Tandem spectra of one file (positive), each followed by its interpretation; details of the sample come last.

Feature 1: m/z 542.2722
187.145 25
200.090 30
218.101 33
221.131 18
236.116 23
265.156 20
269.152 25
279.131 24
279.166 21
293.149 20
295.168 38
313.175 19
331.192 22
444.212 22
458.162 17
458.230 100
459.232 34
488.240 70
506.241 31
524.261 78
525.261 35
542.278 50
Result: Precursor loses H2O to 524.261, 3 H2O to 488.240. Candidate ion formulas, none certain: C28H41NNaO8+ (85% of fragment height). Eluted at 2.6 min.

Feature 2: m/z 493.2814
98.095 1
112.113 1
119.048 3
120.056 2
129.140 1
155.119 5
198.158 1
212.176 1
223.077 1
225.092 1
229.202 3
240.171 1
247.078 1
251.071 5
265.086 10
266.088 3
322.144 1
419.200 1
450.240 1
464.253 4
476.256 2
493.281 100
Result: [M+H]+ of C28H36N4O4; a weak lead is O=C1C2c3cc(ccc3OC2c2ccc(O)cc2)C2CC(O)=NCCCN1CCCCNCCCN2 or something close to it. Eluted at 2.5 min.
Ranked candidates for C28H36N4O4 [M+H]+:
- 0.35 O=C1C2c3cc(ccc3OC2c2ccc(O)cc2)C2CC(O)=NCCCN1CCCCNCCCN2
- 0.12 O=C1CC2NCCCNCCCCN(CCCN1)C(=O)C=Cc1ccc(O)c(c1)Oc1ccc2cc1
- 0.11 O=C1CC2NCCCNCCCCN(CCCN1)C(=O)C1c3c(cccc32)OC1c1ccc(O)cc1
- 0.06 O=C1CC2NCCCCNCCCN(CCCN1)C(=O)C1c3cc2ccc3OC1c1ccc(O)cc1
- 0.36 none of these
Assigned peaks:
- m/z 112.113 C7H14N+
- m/z 119.048 C8H7O+
- m/z 120.056 C6H6N3+
- m/z 155.119 C8H15N2O+
- m/z 212.176 C11H22N3O+
- m/z 223.077 C15H11O2+
- m/z 225.092 C15H13O2+
- m/z 229.202 C11H25N4O+
- m/z 240.171 C12H22N3O2+
- m/z 251.071 C16H11O3+
- m/z 265.086 C17H13O3+
- m/z 322.144 C20H20NO3+
- m/z 419.200 C25H27N2O4+
- m/z 450.240 C26H32N3O4+
- m/z 464.253 C27H34N3O4+
- m/z 476.256 C28H34N3O4+
- m/z 493.281 C28H37N4O4+ precursor

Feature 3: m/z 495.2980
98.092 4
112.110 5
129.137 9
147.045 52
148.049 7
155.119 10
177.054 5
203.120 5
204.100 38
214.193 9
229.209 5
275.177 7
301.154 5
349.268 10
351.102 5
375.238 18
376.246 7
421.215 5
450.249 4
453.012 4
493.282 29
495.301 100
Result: Likely formula C28H38N4O4 ([M+H]+, ion C28H39N4O4+). This scan alone may not settle the call. Eluted at 2.3 min.
Ranked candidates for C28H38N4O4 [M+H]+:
- 0.23 O=C1CC(c2ccc(O)cc2)NCCCNCCCCN(C(=O)C=Cc2ccc(O)cc2)CCCN1
- 0.77 none of these
Assigned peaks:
- m/z 147.045 C9H7O2+
- m/z 177.054 C10H9O3+
- m/z 204.100 C10H12N4O+•
- m/z 275.177 C16H23N2O2+
- m/z 301.154 C17H21N2O3+
- m/z 375.238 C20H31N4O3+
- m/z 376.246 C20H32N4O3+•
- m/z 421.215 C25H29N2O4+
- m/z 495.301 C28H39N4O4+ precursor

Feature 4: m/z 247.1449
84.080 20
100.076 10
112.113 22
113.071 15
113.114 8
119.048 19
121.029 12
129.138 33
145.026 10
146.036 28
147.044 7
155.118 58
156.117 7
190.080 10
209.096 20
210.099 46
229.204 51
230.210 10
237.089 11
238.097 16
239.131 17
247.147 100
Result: By mass alone: 113.071 C5H9N2O+, 112.113 C7H14N+, 84.080 C5H10N+. Often a marker: 84.080 (lysine or pipecolate immonium); isomers are possible. Eluted at 2.4 min.

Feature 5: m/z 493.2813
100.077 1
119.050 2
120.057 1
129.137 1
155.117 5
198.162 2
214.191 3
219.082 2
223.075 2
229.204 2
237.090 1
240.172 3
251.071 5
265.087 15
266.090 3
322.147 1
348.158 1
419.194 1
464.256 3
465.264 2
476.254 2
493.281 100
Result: [M+H]+ of C28H36N4O4; a weak lead is O=C1CC2NCCCNCCCCN(CCCN1)C(=O)C1c3c(cccc32)OC1c1ccc(O)cc1 or something close to it. Eluted at 2.4 min.
Ranked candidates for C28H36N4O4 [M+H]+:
- 0.27 O=C1C2c3cc(ccc3OC2c2ccc(O)cc2)C2CC(O)=NCCCN1CCCCNCCCN2
- 0.15 O=C1CC2NCCCNCCCCN(CCCN1)C(=O)C=Cc1ccc(O)c(c1)Oc1ccc2cc1
- 0.14 O=C1CC2NCCCNCCCCN(CCCN1)C(=O)C1c3c(cccc32)OC1c1ccc(O)cc1
- 0.44 none of these
Assigned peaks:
- m/z 119.050 C8H7O+
- m/z 155.117 C8H15N2O+
- m/z 214.191 C11H24N3O+
- m/z 219.082 C16H11O+
- m/z 223.075 C15H11O2+
- m/z 229.204 C11H25N4O+
- m/z 240.172 C12H22N3O2+
- m/z 251.071 C16H11O3+
- m/z 265.087 C17H13O3+
- m/z 419.194 C25H27N2O4+
- m/z 464.256 C27H34N3O4+
- m/z 465.264 C27H35N3O4+•
- m/z 476.254 C28H34N3O4+
- m/z 493.281 C28H37N4O4+ precursor

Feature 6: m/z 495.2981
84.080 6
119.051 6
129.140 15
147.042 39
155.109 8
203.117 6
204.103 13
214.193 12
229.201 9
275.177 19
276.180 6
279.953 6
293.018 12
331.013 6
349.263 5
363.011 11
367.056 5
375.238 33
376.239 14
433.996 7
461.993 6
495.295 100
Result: Likely formula C28H38N4O4 ([M+H]+, ion C28H39N4O4+). This scan alone may not settle the call. Eluted at 2.3 min.
Assigned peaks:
- m/z 84.080 C5H10N+
- m/z 147.042 C7H5N3O+•
- m/z 203.117 C12H15N2O+
- m/z 204.103 C12H14NO2+
- m/z 229.201 C11H25N4O+
- m/z 275.177 C16H23N2O2+
- m/z 349.263 C24H33N2+
- m/z 375.238 C20H31N4O3+
- m/z 495.295 C28H39N4O4+ precursor

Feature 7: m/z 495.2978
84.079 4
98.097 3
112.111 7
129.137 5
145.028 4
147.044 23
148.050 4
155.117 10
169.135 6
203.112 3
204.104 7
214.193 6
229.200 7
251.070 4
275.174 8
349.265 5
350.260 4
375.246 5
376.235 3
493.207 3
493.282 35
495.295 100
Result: Likely formula C28H38N4O4 ([M+H]+, ion C28H39N4O4+). Class: Macrolactams. This scan alone may not settle the call. Eluted at 2.3 min.
Ranked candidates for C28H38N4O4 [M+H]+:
- 0.08 O=C1CC(c2ccc(O)cc2)NCCCNCCCCN(C(=O)C=Cc2ccc(O)cc2)CCCN1
- 0.08 O=C1CC2NCCCNCCCCN(CCCN1)C(=O)CCc1ccc(O)c(c1)Oc1ccc2cc1 (in silico)
- 0.84 none of these
Assigned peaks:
- m/z 98.097 C6H12N+
- m/z 145.028 C9H5O2+
- m/z 147.044 C9H7O2+
- m/z 155.117 C8H15N2O+
- m/z 169.135 C9H17N2O+
- m/z 251.070 C16H11O3+
- m/z 275.174 C16H23N2O2+
- m/z 349.265 C24H33N2+
- m/z 350.260 C23H32N3+
- m/z 375.246 C25H31N2O+
- m/z 495.295 C28H39N4O4+ precursor

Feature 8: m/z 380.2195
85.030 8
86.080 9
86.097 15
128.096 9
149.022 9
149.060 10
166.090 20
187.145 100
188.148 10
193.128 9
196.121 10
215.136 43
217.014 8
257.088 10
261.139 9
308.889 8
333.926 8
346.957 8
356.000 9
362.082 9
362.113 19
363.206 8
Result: Likely formula C19H29N3O5 ([M+H]+, ion C19H30N3O5+). Eluted at 2.6 min.
Ranked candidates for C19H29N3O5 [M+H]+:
- 0.22 Thr-Ile-Phe, CCC(C)C(NC(=O)C(N)C(C)O)C(=O)NC(Cc1ccccc1)C(=O)O
- 0.12 Thr-Leu-Phe, CC(C)CC(NC(=O)C(N)C(C)O)C(=O)NC(Cc1ccccc1)C(=O)O
- 0.66 none of these
Assigned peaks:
- m/z 86.097 C5H12N+
- m/z 149.060 C9H9O2+
- m/z 187.145 C9H19N2O2+
- m/z 261.139 C18H17N2+

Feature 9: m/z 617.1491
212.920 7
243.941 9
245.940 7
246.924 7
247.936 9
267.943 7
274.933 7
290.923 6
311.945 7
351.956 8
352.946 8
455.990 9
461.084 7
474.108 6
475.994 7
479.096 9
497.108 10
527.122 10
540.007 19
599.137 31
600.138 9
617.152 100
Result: Composition C27H30NaO15+; not identified further. This scan alone may not settle the call. Eluted at 2.4 min.

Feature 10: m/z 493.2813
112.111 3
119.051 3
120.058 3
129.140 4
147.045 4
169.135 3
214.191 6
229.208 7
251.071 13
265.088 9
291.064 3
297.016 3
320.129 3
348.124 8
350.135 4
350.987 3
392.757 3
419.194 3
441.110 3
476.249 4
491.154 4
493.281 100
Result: Likely formula C28H36N4O4 ([M+H]+, ion C28H37N4O4+). This scan alone may not settle the call. Eluted at 2.4 min.
Ranked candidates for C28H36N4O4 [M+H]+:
- 0.22 O=C1C2c3cc(ccc3OC2c2ccc(O)cc2)C2CC(O)=NCCCN1CCCCNCCCN2
- 0.12 O=C1CC2NCCCNCCCCN(CCCN1)C(=O)C=Cc1ccc(O)c(c1)Oc1ccc2cc1
- 0.12 O=C1CC2NCCCNCCCCN(CCCN1)C(=O)C1c3c(cccc32)OC1c1ccc(O)cc1
- 0.54 none of these
Assigned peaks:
- m/z 112.111 C7H14N+
- m/z 120.058 C8H8O+•
- m/z 147.045 C9H7O2+
- m/z 214.191 C11H24N3O+
- m/z 251.071 C16H11O3+
- m/z 265.088 C20H11N+•
- m/z 320.129 C20H18NO3+
- m/z 348.124 C21H18NO4+
- m/z 350.135 C19H18N4O3+•
- m/z 419.194 C25H27N2O4+
- m/z 493.281 C28H37N4O4+ precursor

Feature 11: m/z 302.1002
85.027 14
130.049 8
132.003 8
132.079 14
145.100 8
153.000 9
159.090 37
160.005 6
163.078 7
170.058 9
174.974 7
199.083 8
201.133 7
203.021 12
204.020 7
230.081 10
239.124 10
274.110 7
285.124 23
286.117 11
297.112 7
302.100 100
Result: Precursor loses C5H8O4 to 170.058. Eluted at 2.3 min.

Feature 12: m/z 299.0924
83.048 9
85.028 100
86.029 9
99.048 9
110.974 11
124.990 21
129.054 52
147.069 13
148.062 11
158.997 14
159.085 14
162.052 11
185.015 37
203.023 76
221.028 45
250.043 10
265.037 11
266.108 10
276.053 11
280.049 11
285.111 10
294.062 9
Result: By mass alone: 85.028 C4H5O2+. Eluted at 2.4 min.

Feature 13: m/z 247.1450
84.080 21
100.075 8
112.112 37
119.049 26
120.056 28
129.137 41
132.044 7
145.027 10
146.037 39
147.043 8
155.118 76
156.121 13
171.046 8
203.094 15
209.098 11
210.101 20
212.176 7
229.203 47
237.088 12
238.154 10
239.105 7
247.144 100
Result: Best ion formula, uncertain: C14H19N2O2+. This scan alone may not settle the call. Eluted at 2.5 min.
Assigned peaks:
- m/z 84.080 C5H10N+
- m/z 100.075 C5H10NO+
- m/z 112.112 C7H14N+
- m/z 119.049 C8H7O+
- m/z 120.056 C8H8O+•
- m/z 132.044 C8H6NO+
- m/z 146.037 C9H6O2+•
- m/z 155.118 C8H15N2O+
- m/z 203.094 C12H13NO2+•
- m/z 247.144 C14H19N2O2+ precursor

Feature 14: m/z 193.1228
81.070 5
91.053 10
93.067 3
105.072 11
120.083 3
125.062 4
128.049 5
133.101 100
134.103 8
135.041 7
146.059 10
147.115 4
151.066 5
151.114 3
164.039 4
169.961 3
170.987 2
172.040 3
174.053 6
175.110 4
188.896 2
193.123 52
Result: Composition C12H17O2+; not identified further. This scan alone may not settle the call. Eluted at 2.3 min.
Ranked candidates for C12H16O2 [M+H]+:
- 0.11 8-tricyclo[5.2.1.02,6]dec-4-enyl acetate, CC(=O)OC1CC2CC1C1C=CCC21
- 0.05 3a,4,5,5a,6,7,8,9b-octahydro-3H-benzo[g][1]benzofuran-2-one, O=C1CC2CCC3CCCC=C3C2O1
- 0.84 none of these
Assigned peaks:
- m/z 81.070 C6H9+
- m/z 91.053 C7H7+
- m/z 133.101 C10H13+
- m/z 193.123 C12H17O2+ precursor

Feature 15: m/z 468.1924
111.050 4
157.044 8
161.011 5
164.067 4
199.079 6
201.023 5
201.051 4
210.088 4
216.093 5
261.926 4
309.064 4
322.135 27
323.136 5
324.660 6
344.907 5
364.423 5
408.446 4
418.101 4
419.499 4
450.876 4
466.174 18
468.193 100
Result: Precursor loses C6H10O4 to 322.135. Eluted at 2.6 min.

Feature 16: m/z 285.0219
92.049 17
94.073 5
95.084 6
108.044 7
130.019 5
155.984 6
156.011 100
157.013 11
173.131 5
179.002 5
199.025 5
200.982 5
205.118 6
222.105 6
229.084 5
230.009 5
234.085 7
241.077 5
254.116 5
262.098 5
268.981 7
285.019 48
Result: [M+H]+ of C10H9ClN4O2S; best candidate, uncertain: Sulfachloropyridazine, Nc1ccc(S(=O)(=O)Nc2ccc(Cl)nn2)cc1. Class: Benzene and substituted derivatives. Eluted at 2.5 min.
Ranked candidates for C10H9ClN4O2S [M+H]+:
- 0.56 Sulfachloropyridazine, Nc1ccc(S(=O)(=O)Nc2ccc(Cl)nn2)cc1
- 0.37 Sulfaclozine, Nc1ccc(S(=O)(=O)Nc2cncc(Cl)n2)cc1
- 0.03 sulfachlorpyrazine, Nc1ccc(S(=O)(=O)Nc2cnc(Cl)cn2)cc1
- 0.04 none of these
Assigned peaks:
- m/z 92.049 C6H6N+
- m/z 108.044 C6H6NO+
- m/z 155.984 C6H3ClNO2+
- m/z 156.011 C6H6NO2S+
- m/z 285.019 C10H10ClN4O2S+ precursor

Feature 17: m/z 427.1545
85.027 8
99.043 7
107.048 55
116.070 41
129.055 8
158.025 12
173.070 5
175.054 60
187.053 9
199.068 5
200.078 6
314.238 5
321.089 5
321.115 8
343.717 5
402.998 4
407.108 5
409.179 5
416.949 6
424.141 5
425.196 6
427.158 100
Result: By mass alone: 129.055 C6H9O3+, 116.070 C5H10NO2+. Eluted at 2.6 min.

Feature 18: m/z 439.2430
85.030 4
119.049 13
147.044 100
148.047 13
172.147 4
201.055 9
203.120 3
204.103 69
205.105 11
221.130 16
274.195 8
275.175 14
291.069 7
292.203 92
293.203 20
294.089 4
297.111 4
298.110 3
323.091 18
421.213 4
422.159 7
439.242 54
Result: [M+H]+ of C25H31N3O4; a weak lead is Dicoumaroyl Spermidine, O=C(C=Cc1ccc(O)cc1)NCCCCNCCCNC(=O)C=Cc1ccc(O)cc1 or something close to it. The selected precursor is its M+1 isotope peak. Eluted at 2.7 min.

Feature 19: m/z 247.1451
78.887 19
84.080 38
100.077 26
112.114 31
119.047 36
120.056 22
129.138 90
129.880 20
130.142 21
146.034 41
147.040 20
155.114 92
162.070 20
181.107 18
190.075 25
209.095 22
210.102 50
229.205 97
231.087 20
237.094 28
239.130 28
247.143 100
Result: Best ion formula, uncertain: C14H19N2O2+. This scan alone may not settle the call. Much of the strong signal is not assigned to this ion. Eluted at 2.4 min.

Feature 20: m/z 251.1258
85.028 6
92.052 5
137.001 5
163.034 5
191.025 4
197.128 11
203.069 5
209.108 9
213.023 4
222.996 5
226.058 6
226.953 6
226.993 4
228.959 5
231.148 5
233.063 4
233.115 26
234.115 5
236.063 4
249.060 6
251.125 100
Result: Best ion formula, uncertain: C12H20NaO4+. Eluted at 2.3 min.

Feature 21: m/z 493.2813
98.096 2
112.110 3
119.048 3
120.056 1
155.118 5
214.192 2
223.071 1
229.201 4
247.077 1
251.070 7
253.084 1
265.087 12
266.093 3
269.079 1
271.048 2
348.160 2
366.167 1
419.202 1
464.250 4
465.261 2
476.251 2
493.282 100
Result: [M+H]+ of C28H36N4O4; a weak lead is O=C1CC2NCCCNCCCCN(CCCN1)C(=O)C1c3c(cccc32)OC1c1ccc(O)cc1 or something close to it. Eluted at 2.4 min.
Ranked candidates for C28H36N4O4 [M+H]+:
- 0.27 O=C1C2c3cc(ccc3OC2c2ccc(O)cc2)C2CC(O)=NCCCN1CCCCNCCCN2
- 0.15 O=C1CC2NCCCNCCCCN(CCCN1)C(=O)C=Cc1ccc(O)c(c1)Oc1ccc2cc1
- 0.14 O=C1CC2NCCCNCCCCN(CCCN1)C(=O)C1c3c(cccc32)OC1c1ccc(O)cc1
- 0.44 none of these
Assigned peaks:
- m/z 98.096 C6H12N+
- m/z 119.048 C6H5N3+•
- m/z 120.056 C6H6N3+
- m/z 155.118 C8H15N2O+
- m/z 214.192 C11H24N3O+
- m/z 223.071 C10H11N2O4+
- m/z 229.201 C11H25N4O+
- m/z 247.077 C17H11O2+
- m/z 251.070 C16H11O3+
- m/z 253.084 C14H11N3O2+•
- m/z 265.087 C17H13O3+
- m/z 271.048 C12H7N4O4+
- m/z 348.160 C22H22NO3+
- m/z 366.167 C20H22N4O3+•
- m/z 465.261 C27H35N3O4+•
- m/z 493.282 C28H37N4O4+ precursor

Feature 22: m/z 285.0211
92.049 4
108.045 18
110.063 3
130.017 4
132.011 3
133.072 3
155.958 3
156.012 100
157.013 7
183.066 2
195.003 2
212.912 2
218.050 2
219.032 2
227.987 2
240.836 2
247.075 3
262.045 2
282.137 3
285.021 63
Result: [M+H]+ of C10H9ClN4O2S, probably Sulfachloropyridazine, Nc1ccc(S(=O)(=O)Nc2ccc(Cl)nn2)cc1. Class: Benzene and substituted derivatives. Eluted at 2.6 min.
Ranked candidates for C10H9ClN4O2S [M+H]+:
- 0.87 Sulfachloropyridazine, Nc1ccc(S(=O)(=O)Nc2ccc(Cl)nn2)cc1
- 0.04 Sulfaclozine, Nc1ccc(S(=O)(=O)Nc2cncc(Cl)n2)cc1
- 0.09 none of these
Assigned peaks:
- m/z 92.049 C6H6N+ (piece *c1ccc(N)cc1)
- m/z 108.045 C6H6NO+
- m/z 156.012 C6H6NO2S+ (piece *S(=O)(=O)c1ccc(N)cc1)
- m/z 285.021 C10H10ClN4O2S+ precursor

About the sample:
Source: Homo sapiens
Mass spectrometer: impact
Material: feces
Time: day 18
Extract: ethanol-water (9:1)
Method: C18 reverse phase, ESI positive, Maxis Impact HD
Clinical group: healthy
Project: Malawi Legume Study
Tags: Stool, metabolomics
Repository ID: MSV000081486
